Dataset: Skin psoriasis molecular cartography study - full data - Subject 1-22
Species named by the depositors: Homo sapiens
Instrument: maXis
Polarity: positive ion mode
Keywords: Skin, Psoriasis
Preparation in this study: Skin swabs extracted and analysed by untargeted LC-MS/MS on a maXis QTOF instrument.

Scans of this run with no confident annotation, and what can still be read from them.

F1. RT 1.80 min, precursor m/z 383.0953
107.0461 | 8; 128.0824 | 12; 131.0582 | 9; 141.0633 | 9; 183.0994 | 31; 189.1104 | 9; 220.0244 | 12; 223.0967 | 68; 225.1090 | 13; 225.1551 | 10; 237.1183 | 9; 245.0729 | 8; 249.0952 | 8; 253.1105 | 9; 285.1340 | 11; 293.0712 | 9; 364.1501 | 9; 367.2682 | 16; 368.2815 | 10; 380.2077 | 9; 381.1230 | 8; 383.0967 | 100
Tentative composition C15H20NaO10+. This ion alone may not settle the call.

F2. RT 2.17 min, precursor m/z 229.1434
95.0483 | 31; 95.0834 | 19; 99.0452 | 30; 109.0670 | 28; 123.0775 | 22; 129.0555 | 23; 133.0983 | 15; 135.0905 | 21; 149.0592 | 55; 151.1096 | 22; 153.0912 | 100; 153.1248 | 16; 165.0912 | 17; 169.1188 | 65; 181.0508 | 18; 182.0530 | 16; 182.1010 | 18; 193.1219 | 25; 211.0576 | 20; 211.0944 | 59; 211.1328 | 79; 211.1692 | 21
Tentative composition C12H21O4+. Some main peaks are unassigned, so the spectrum may be mixed.

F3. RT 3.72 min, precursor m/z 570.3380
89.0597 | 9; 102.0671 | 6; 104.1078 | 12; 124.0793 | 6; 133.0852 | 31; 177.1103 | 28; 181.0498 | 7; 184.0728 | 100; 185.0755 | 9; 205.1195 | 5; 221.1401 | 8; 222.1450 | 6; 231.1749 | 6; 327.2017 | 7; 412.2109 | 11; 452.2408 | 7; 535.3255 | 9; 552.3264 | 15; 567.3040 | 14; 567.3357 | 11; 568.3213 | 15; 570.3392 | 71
Mass differences fit H2O to 552.3264. Fragments with one fitting formula: 104.1078 C5H14NO+, 89.0597 C4H9O2+. Formula: undetermined. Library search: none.

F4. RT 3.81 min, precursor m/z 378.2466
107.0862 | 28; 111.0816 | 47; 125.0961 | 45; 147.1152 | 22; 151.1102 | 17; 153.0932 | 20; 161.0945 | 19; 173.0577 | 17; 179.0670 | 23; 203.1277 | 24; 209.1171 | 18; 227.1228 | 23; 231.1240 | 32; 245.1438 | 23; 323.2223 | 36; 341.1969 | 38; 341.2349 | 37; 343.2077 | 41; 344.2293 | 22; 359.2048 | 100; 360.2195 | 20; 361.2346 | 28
Mass differences fit H2O + NH3 to 343.2077. Fragments with one fitting formula: 107.0862 C8H11+. Formula: undetermined. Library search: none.

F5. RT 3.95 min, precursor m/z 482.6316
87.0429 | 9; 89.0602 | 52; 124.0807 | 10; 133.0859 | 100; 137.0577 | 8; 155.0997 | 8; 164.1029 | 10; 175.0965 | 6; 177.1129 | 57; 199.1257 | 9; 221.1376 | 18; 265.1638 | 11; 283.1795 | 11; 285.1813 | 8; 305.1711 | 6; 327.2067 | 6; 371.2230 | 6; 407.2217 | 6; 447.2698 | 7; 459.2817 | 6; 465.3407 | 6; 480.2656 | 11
Fragments with one fitting formula: 89.0602 C4H9O2+, 87.0429 C4H7O2+. Formula: undetermined. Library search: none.

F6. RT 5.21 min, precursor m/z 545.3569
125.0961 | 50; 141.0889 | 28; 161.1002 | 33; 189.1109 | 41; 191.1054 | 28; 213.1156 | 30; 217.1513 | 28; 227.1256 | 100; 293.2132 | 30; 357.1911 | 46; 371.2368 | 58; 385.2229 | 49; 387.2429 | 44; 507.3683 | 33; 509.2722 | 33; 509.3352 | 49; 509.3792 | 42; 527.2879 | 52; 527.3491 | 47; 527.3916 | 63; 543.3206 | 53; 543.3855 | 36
Mass differences fit H2O to 527.3491, HCl to 509.3792, 2 H2O to 509.3352. Formula: undetermined. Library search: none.

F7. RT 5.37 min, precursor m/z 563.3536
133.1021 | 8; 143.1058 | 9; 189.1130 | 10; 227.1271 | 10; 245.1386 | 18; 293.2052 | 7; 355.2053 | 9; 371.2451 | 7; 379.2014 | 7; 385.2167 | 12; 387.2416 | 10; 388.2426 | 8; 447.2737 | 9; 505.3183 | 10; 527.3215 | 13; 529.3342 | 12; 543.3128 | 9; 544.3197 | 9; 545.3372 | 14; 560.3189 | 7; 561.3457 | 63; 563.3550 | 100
Fragments with one fitting formula: 133.1021 C10H13+. Formula: undetermined. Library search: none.

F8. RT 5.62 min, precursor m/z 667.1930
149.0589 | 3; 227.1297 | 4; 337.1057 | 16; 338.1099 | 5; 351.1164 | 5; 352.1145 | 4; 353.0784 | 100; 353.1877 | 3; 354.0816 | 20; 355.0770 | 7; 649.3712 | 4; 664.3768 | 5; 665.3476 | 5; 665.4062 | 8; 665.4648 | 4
Candidate ion formulas, none certain: C24H35N4O18+ (72% of fragment height). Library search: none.

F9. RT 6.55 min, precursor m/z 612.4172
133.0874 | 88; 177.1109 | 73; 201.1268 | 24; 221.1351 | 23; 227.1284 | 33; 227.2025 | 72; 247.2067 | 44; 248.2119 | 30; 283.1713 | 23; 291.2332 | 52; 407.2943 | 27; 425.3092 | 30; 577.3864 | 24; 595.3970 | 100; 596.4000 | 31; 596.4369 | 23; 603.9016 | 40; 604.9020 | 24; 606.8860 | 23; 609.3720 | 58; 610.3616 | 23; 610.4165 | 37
Formula: undetermined. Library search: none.

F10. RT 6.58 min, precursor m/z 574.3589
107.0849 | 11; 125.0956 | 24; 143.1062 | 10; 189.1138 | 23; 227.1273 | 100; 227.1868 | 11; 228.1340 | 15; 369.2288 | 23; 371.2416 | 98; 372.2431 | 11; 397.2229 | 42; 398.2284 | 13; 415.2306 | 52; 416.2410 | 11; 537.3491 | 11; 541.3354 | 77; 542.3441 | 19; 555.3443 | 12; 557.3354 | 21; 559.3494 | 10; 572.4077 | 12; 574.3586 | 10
Mass differences fit NH3 to 557.3354. Candidate ion formulas, none certain: C29H52NO10+ (90% of fragment height). Assuming C29H52NO10+: fragments: 557.3354 C29H49O10+, 415.2306 C21H35O8+, 397.2229 C21H33O7+, 371.2416 C20H35O6+, 369.2288 C20H33O6+, 227.1273 C12H19O4+, 143.1062 C8H15O2+, 125.0956 C8H13O+, 107.0849 C8H11+. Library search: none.
